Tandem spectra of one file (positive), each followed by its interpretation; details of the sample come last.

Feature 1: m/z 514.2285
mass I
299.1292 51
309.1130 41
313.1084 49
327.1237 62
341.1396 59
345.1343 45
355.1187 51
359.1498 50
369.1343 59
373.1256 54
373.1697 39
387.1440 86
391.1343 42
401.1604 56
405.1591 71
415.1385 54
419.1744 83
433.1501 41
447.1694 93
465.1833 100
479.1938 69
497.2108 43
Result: Tentative composition C24H36NO11+. tR 6.3 min.

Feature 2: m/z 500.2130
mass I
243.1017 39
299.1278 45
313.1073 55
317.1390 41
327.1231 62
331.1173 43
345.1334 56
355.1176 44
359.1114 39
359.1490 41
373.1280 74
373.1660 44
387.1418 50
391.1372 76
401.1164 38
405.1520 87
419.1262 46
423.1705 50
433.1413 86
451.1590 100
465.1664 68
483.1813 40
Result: Assigned ions: 451.1590 C22H27O10+, 373.1660 C21H25O6+, 373.1280 C20H21O7+, 355.1176 C20H19O6+. The ion is C23H34NO11+. tR 6.3 min.

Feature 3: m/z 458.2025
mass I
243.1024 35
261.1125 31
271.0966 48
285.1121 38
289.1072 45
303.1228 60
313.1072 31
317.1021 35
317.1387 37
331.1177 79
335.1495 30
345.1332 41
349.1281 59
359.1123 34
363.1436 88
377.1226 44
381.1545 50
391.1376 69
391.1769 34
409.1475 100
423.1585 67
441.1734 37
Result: Fragments: 391.1376 C20H23O8+, 363.1436 C19H23O7+, 331.1177 C18H19O6+. Likely formula C21H28O10 ([M+NH4]+, ion C21H32NO10+). tR 6.3 min.

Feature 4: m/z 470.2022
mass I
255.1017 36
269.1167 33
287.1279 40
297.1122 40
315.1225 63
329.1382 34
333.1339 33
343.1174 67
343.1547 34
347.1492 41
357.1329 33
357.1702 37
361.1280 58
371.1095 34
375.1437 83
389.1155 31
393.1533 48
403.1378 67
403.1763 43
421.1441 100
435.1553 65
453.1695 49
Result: Assigned ions: 375.1437 C20H23O7+, 343.1174 C19H19O6+. Likely formula C22H28O10 ([M+NH4]+, ion C22H32NO10+). tR 6.3 min.

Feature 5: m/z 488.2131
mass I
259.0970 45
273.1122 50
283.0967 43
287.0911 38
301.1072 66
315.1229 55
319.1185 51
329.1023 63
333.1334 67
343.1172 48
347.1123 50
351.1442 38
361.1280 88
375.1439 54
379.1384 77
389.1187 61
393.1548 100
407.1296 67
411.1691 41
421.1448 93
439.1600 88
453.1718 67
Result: Fragment formulas: 439.1600 C21H27O10+, 393.1548 C20H25O8+, 361.1280 C19H21O7+. Likely formula C22H30O11 ([M+NH4]+, ion C22H34NO11+). tR 6.3 min.

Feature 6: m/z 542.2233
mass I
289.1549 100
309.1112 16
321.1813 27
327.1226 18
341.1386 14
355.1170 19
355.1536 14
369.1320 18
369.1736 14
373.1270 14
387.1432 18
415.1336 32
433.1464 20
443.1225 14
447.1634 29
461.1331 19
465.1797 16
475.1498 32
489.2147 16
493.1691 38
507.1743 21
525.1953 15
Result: Precursor loses NH3 to 525.1953. tR 6.4 min.

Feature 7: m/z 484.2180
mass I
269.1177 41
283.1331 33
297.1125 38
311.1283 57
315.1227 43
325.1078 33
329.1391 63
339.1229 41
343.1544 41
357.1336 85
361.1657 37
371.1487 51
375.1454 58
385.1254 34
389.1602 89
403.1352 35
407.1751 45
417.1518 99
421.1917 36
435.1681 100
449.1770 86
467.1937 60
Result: Fragment formulas: 389.1602 C21H25O7+, 375.1454 C20H23O7+, 357.1336 C20H21O6+. Likely formula C23H30O10 ([M+NH4]+, ion C23H34NO10+). tR 6.4 min.

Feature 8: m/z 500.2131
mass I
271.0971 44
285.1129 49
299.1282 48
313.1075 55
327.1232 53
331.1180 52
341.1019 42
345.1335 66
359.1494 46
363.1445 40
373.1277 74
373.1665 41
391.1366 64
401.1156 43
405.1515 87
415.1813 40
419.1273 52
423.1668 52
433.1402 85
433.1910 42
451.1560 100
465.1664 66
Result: The ion is C23H34NO11+. A better scan would help confirm this. tR 6.4 min.

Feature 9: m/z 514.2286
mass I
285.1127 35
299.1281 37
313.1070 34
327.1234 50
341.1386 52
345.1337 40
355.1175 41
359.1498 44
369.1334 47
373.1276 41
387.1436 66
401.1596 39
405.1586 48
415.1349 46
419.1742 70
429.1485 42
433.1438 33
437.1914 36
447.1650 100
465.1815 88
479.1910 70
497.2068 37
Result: Main product ions: 479.1910 C24H31O10+, 447.1650 C23H27O9+, 387.1436 C21H23O7+. Tentative composition C24H36NO11+. tR 6.4 min.

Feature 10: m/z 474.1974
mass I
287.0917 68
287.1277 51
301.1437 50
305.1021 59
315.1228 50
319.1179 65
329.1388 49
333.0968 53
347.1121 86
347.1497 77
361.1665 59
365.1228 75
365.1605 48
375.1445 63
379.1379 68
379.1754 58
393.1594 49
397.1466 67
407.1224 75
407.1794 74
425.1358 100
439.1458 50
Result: Peaks explained: 379.1379 C19H23O8+, 365.1228 C18H21O8+, 347.1497 C19H23O6+, 347.1121 C18H19O7+. Tentative composition C21H32NO11+. tR 6.4 min.

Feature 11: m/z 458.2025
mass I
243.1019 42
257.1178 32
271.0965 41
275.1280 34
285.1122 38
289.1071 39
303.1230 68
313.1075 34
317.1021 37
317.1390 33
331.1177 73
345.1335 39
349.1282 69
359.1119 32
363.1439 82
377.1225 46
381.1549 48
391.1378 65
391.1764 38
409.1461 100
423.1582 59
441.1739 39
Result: Assigned ions: 391.1378 C20H23O8+, 363.1439 C19H23O7+, 349.1282 C18H21O7+, 331.1177 C18H19O6+. Likely formula C21H28O10 ([M+NH4]+, ion C21H32NO10+). tR 6.4 min.

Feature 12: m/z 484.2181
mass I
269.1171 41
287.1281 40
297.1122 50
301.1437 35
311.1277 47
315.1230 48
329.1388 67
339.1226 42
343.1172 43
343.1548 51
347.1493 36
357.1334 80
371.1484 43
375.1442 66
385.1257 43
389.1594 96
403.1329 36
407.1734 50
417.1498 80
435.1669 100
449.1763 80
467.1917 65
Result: Assigned ions: 435.1669 C22H27O9+, 389.1594 C21H25O7+, 357.1334 C20H21O6+. The ion is C23H34NO10+. tR 6.5 min.

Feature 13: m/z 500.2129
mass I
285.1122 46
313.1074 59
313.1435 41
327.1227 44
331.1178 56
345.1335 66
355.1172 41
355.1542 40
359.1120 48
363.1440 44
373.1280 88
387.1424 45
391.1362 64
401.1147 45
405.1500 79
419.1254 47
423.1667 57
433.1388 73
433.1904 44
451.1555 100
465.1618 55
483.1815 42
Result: The ion is C23H34NO11+. A better scan would help confirm this. tR 6.5 min.

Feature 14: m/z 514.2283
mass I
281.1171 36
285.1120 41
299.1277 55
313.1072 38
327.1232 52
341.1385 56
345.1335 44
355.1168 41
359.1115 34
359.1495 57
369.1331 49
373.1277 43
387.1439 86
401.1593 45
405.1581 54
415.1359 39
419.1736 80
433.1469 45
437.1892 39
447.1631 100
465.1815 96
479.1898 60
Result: Fragments: 479.1898 C24H31O10+, 387.1439 C21H23O7+. Tentative composition C24H36NO11+. tR 6.5 min.

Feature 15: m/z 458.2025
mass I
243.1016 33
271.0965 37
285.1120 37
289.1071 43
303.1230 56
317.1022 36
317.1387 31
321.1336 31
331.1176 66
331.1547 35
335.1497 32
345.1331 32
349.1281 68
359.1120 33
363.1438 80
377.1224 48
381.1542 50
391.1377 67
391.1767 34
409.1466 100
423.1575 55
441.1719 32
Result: Peaks explained: 391.1377 C20H23O8+, 363.1438 C19H23O7+, 349.1281 C18H21O7+. Likely formula C21H28O10 ([M+NH4]+, ion C21H32NO10+). tR 6.5 min.

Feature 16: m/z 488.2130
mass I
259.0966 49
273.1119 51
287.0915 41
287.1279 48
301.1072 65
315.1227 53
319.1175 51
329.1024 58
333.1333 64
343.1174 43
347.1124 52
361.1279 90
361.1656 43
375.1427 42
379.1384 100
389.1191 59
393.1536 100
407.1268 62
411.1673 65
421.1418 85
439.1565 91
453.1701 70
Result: Fragment formulas: 393.1536 C20H25O8+, 379.1384 C19H23O8+, 361.1279 C19H21O7+, 259.0966 C15H15O4+. Likely formula C22H30O11 ([M+NH4]+, ion C22H34NO11+). tR 6.5 min.

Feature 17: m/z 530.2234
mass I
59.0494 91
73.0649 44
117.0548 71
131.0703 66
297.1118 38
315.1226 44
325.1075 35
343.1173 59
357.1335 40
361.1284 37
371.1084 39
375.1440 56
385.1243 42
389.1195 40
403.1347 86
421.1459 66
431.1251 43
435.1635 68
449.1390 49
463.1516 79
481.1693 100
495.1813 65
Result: Fragments: 481.1693 C23H29O11+, 435.1635 C22H27O9+, 117.0548 C5H9O3+, 59.0494 C3H7O+. Tentative composition C24H36NO12+. tR 6.5 min.

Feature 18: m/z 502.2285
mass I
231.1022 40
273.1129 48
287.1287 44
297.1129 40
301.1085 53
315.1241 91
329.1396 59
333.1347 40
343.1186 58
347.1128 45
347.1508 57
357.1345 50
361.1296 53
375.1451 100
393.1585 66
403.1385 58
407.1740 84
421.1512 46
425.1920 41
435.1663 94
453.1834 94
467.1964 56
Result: Reads as calcium adduct ion (CaC18H39N4O8Na+). tR 6.6 min.

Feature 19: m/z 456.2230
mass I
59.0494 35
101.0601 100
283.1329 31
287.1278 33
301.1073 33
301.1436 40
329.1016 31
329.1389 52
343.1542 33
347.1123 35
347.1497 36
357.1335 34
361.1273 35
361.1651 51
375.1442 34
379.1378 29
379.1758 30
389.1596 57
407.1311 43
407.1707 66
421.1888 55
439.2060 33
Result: Likely formula C22H30O9 ([M+NH4]+, ion C22H34NO9+). A better scan would help confirm this. tR 6.6 min.

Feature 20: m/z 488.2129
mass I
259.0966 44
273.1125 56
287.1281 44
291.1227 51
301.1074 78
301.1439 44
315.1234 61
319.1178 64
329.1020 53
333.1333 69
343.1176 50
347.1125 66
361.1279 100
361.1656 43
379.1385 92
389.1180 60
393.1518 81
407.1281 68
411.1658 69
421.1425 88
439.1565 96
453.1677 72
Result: Assigned ions: 379.1385 C19H23O8+, 361.1279 C19H21O7+. Likely formula C22H30O11 ([M+NH4]+, ion C22H34NO11+). tR 6.7 min.

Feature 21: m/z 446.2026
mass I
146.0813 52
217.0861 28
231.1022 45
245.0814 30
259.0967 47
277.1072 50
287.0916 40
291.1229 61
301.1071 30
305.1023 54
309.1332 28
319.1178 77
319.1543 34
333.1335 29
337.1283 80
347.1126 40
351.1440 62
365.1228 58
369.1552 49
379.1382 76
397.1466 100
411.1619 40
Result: Peaks explained: 379.1382 C19H23O8+, 369.1552 C18H25O8+, 365.1228 C18H21O8+, 351.1440 C18H23O7+, 337.1283 C17H21O7+, 319.1178 C17H19O6+. The ion is C20H32NO10+. tR 6.7 min.

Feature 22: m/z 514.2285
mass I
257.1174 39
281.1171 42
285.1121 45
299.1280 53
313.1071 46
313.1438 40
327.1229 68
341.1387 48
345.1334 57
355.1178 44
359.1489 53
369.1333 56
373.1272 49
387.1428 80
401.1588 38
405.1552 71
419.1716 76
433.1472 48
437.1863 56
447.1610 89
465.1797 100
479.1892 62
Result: Tentative composition C24H36NO11+. tR 6.7 min.

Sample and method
Listed for the study as a whole: environmental samples, Synechococcus
Mass spectrometer: Q Exactive
Study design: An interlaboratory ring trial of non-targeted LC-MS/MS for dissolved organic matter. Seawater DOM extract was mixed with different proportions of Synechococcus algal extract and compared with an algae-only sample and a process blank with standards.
Sample metadata: material: marine DOM extract with 45 ug/mL algae extract added; method: positive mode, Q Exactive, MS2 DDA
Project: DOM LCMS Interlab Ring Trial - Lab 2
Tags: Interlab DOM LCMS ring trial
